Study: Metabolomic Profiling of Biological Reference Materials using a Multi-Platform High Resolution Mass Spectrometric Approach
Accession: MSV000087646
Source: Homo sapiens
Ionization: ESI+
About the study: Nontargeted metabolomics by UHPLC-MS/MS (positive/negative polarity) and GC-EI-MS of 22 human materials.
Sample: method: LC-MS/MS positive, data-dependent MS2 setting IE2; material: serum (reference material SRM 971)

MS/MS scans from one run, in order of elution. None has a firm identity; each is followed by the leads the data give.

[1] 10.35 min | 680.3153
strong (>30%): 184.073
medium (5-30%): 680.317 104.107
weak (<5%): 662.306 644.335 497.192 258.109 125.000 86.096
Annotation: Fragments with one fitting formula: 104.107 C5H14NO+. Tentative formulas, best first: C36H46N3O10+, score 0.17.

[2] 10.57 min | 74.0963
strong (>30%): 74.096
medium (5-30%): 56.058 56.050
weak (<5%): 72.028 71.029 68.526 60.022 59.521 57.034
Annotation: Ion formula probably C4H12N+.

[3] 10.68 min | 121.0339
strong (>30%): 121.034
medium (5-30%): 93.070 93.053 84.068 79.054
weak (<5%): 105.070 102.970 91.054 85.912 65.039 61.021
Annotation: Ion formula probably C4H8ClN2+. What was isolated is the M+2 isotope of that ion.
